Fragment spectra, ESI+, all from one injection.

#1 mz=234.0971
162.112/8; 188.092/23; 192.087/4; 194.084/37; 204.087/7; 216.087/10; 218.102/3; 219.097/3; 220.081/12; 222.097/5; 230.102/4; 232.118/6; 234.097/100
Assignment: Tentative composition C9H16NO6+.
Fragment ions: 162.112 C7H16NO3+; 188.092 C8H14NO4+; 192.087 C7H14NO5+; 204.087 C8H14NO5+; 216.087 C9H14NO5+; 220.081 C8H14NO6+; 234.097 C9H16NO6+ (precursor)

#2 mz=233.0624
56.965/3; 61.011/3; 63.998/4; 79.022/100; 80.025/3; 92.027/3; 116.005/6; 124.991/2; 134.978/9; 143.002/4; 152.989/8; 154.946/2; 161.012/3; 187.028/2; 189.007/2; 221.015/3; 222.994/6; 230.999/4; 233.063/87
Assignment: Formula candidates: C13H13O2S+ 0.25. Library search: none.

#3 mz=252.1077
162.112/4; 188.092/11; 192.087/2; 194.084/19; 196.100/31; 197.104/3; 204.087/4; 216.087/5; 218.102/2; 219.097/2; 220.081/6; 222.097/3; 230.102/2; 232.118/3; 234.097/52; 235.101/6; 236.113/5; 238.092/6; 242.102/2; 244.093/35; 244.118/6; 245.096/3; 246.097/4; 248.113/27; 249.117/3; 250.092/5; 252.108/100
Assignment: Tentative composition C9H18NO7+.

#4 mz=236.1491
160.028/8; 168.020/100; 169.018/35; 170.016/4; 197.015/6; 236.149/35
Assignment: The ion is C10H22NO5+. This scan alone may not settle the call. Some main peaks are unassigned, so the spectrum may be mixed.

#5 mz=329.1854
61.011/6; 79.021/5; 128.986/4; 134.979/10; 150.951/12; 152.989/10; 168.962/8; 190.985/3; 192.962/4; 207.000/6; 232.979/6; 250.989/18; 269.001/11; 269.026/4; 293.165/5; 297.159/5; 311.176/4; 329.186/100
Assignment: Tentative composition C19H25N2O3+. This scan alone may not settle the call.

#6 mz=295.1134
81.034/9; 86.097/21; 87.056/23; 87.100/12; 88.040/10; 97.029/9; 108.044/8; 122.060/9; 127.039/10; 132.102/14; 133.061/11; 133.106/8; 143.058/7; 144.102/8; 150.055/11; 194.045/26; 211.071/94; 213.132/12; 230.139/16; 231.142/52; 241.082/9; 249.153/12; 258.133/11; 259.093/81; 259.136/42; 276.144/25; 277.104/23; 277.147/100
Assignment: C10H19N2O8+; most likely C10H18N2O8 as [M+H]+. No structure assigned.
Fragment ions: 81.034 C5H5O+; 86.097 C5H12N+; 87.056 C3H7N2O+; 88.040 C3H6NO2+; 97.029 C5H5O2+; 108.044 C6H6NO+; 122.060 C7H8NO+; 127.039 C6H7O3+; 132.102 C6H14NO2+; 133.061 C4H9N2O3+; 144.102 C7H14NO2+; 150.055 C8H8NO2+; 194.045 C9H8NO4+; 211.071 C9H11N2O4+; 241.082 C10H13N2O5+; 259.093 C10H15N2O6+; 277.104 C10H17N2O7+
Chance of each structure for C10H18N2O8 [M+H]+: NC(=O)CC(N)C(=O)OC(C=O)C(O)C(O)C(O)CO: 0.23; Fructose-asparagine, NC(=O)CC(NCC(=O)C(O)C(O)C(O)CO)C(=O)O: 0.06; none of these: 0.71

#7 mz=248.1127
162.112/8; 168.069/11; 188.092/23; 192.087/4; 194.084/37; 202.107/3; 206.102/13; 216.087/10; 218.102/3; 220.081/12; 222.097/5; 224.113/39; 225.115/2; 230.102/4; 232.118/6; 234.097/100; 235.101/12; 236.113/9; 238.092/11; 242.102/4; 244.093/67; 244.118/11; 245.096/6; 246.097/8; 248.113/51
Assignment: Tentative composition C10H18NO6+.

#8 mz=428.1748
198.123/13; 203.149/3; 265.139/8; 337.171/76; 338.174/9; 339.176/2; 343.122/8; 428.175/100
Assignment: The ion is C16H30NO12+. This scan alone may not settle the call.

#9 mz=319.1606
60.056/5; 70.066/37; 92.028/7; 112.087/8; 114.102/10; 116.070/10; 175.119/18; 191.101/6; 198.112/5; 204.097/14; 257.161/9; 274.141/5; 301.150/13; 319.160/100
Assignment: C12H23N4O6+; most likely C12H22N4O6 as [M+H]+. No structure assigned. Class: Carboxylic acids and derivatives.
Fragment ions: 70.066 C4H8N+; 112.087 C5H10N3+; 114.102 C5H12N3+; 116.070 C5H10NO2+; 175.119 C6H15N4O2+; 204.097 C7H14N3O4+; 257.161 C11H21N4O3+; 274.141 C11H20N3O5+; 301.150 C12H21N4O5+; 319.160 C12H23N4O6+ (precursor)
Chance of each structure for C12H22N4O6 [M+H]+: Imidazolone A, NC(CCCN=C1NC(=O)C(CC(O)C(O)CO)N1)C(=O)O: 0.31; NC1=NC(CC(O)C(O)CO)C(=O)N1CCCC(N)C(=O)O: 0.09; N=C1NC(=O)C(CC(O)C(O)CO)N1CCCC(N)C(=O)O: 0.07; CC1(O)NC(=NCCCC(N)C(=O)O)NC(C)(C(=O)O)C1O: 0.04; none of these: 0.49

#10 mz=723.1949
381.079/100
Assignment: Tentative composition C27H40NaO21+.
Fragment ions: 381.079 C15H18NaO10+

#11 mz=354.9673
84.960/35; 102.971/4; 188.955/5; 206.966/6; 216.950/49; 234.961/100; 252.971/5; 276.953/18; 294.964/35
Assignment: Reads as inorganic or metal-containing ion.

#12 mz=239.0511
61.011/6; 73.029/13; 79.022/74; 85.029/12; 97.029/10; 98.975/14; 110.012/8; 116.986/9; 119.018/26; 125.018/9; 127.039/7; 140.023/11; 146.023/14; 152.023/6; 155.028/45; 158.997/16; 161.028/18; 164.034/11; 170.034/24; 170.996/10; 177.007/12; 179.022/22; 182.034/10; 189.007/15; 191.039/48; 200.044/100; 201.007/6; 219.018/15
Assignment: By mass alone: 127.039 C6H7O3+, 97.029 C5H5O2+, 85.029 C4H5O2+. Formula: undetermined. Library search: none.

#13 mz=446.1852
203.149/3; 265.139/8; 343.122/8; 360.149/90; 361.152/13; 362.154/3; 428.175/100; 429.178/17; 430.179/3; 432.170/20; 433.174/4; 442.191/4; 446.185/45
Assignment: Losses from the precursor: H2O to 428.175. Formula: undetermined. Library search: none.

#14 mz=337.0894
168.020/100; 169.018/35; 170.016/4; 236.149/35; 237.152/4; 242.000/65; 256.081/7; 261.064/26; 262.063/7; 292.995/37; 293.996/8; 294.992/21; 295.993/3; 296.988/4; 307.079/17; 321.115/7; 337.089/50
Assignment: The ion is C14H18NaO8+. Another ion of the same compound would help confirm this. Some main peaks are unassigned, so the spectrum may be mixed.

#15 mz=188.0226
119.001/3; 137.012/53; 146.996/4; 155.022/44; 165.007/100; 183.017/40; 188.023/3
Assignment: Probably not a sample metabolite as such: calcium adduct ion, CaC5H10NO4+.

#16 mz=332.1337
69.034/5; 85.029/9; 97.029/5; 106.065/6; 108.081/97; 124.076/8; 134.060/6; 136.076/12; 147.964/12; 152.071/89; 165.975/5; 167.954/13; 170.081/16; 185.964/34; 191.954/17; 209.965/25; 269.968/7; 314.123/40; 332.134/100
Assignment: [M+H]+ of C14H21NO8; a weak lead is Pyridoxine + O-Hex, Cc1ncc(COC2OC(CO)C(O)C(O)C2O)c(CO)c1O or something close to it. Class: Pyridines and derivatives.
Fragment ions: 69.034 C4H5O+; 85.029 C4H5O2+; 97.029 C5H5O2+; 106.065 C7H8N+; 108.081 C7H10N+; 124.076 C7H10NO+; 134.060 C8H8NO+; 136.076 C8H10NO+; 147.964 C3O7+•; 152.071 C8H10NO2+; 170.081 C8H12NO3+; 314.123 C14H20NO7+; 332.134 C14H22NO8+ (precursor)
Chance of each structure for C14H21NO8 [M+H]+: Pyridoxine + O-Hex, Cc1ncc(COC2OC(CO)C(O)C(O)C2O)c(CO)c1O: 0.24; Cc1ncc(COCC2OC(O)C(O)C(O)C2O)c(CO)c1O: 0.06; Cc1ncc(COC2(CO)OC(CO)C(O)C2O)c(CO)c1O: 0.04; none of these: 0.66

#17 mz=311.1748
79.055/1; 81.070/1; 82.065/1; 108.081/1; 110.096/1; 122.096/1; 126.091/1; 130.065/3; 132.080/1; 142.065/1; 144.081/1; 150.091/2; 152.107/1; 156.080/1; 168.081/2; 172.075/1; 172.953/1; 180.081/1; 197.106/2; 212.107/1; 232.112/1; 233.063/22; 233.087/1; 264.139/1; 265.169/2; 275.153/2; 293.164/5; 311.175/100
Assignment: Tentative composition C19H23N2O2+.

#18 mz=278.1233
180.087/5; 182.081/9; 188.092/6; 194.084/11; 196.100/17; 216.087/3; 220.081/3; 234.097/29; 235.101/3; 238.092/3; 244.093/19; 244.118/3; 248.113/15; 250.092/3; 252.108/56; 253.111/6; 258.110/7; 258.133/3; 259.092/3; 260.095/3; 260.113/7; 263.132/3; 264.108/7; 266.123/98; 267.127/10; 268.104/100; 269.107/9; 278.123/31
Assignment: Tentative composition C11H20NO7+.
Fragment ions: 180.087 C6H14NO5+; 182.081 C9H12NO3+; 188.092 C8H14NO4+; 234.097 C9H16NO6+; 248.113 C10H18NO6+; 252.108 C9H18NO7+; 260.113 C11H18NO6+; 264.108 C10H18NO7+; 278.123 C11H20NO7+ (precursor)

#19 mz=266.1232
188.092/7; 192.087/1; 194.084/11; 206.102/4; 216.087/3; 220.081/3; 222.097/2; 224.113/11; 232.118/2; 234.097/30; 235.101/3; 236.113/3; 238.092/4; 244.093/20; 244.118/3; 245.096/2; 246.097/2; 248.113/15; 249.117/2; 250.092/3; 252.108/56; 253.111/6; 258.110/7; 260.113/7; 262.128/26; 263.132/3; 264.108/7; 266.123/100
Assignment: Tentative composition C10H20NO7+.
Fragment ions: 188.092 C8H14NO4+; 206.102 C8H16NO5+; 216.087 C9H14NO5+; 220.081 C8H14NO6+; 224.113 C8H18NO6+; 234.097 C9H16NO6+; 236.113 C9H18NO6+; 238.092 C8H16NO7+; 248.113 C10H18NO6+; 250.092 C9H16NO7+; 252.108 C9H18NO7+; 266.123 C10H20NO7+ (precursor)
